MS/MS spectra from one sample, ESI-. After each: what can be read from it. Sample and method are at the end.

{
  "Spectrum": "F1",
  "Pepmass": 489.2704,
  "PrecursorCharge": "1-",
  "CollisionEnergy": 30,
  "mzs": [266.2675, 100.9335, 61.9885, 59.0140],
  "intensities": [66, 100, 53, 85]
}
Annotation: Best ion formula, uncertain: C24H41O10-. A better scan would help confirm this. Some main peaks are unassigned, so the spectrum may be mixed. The spectrum may be mixed. Retention time: 27.5 min.

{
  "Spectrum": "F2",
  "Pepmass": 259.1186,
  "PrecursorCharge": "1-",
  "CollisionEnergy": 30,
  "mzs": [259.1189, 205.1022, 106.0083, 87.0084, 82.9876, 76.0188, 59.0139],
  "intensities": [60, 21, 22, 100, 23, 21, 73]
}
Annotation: Best ion formula, uncertain: C12H19O6-. Estimated probability 0.75. Retention time: 27.5 min.
Peak assignments: 59.0139 C2H3O2-; 87.0084 C3H3O3-; 259.1189 C12H19O6- (precursor)
Ranked candidates for C12H20O6 [M-H]-: 8-[(2S,4S)-2,4-dihydroxy-3-oxooxolan-2-yl]octanoic acid, O=C(O)CCCCCCCC1(O)OCC(O)C1=O (11%); something else (89%)

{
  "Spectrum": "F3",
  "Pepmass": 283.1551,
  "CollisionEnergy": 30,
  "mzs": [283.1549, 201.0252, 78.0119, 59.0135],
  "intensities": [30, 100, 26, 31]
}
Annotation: Best ion formula, uncertain: C15H23O5-. A better scan would help confirm this. The spectrum may be mixed. Retention time: 27.5 min.

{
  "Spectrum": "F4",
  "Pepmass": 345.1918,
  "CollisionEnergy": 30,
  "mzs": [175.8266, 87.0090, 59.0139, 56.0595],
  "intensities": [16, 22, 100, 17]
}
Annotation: Best ion formula, uncertain: C17H29O7-. Estimated probability 0.53. The spectrum may be mixed. Retention time: 27.5 min.
Peak assignments: 59.0139 C2H3O2-; 87.0090 C3H3O3-

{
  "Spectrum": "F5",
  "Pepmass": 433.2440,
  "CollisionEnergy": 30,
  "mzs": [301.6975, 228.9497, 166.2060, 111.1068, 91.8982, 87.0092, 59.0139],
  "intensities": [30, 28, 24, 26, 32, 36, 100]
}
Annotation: Best ion formula, uncertain: C21H37O9-. This ion alone may not settle the call. Some main peaks are unassigned, so the spectrum may be mixed. The spectrum may be mixed. Retention time: 27.5 min.

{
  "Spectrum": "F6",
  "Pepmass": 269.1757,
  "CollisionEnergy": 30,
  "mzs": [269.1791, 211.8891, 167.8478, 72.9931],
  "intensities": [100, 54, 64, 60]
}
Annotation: Best ion formula, uncertain: C15H25O4-. The spectrum may be mixed. Retention time: 27.5 min.

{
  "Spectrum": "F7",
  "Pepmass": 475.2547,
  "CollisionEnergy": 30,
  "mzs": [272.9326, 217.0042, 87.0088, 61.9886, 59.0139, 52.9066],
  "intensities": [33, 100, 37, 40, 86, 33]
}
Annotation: Best ion formula, uncertain: C23H39O10-. This ion alone may not settle the call. Some main peaks are unassigned, so the spectrum may be mixed. The spectrum may be mixed. Retention time: 27.5 min.

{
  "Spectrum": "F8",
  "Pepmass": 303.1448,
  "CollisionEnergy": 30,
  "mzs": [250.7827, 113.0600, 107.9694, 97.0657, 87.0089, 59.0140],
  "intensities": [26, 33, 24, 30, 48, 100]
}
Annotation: Best ion formula, uncertain: C14H23O7-. Estimated probability 0.63. The spectrum may be mixed. Retention time: 27.5 min.
Peak assignments: 59.0140 C2H3O2-; 87.0089 C3H3O3-; 97.0657 C6H9O-; 113.0600 C6H9O2-

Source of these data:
Species: Caenorhabditis elegans
Mass spectrometer: Thermo Orbitrap ID-X Tribrid
Sample: material: whole worms (day 1 adults); medium: NGM plates with OP50, 51 mM NaCl; time: day 1 adult; method: negative mode lipidomics, C18; genotype: osm-8(dr170) mutant; chromatography: Reversed phase; Thermo Accucore Vanquish C18+ UHPLC (100 x 2.1mm, 1.5um)
Data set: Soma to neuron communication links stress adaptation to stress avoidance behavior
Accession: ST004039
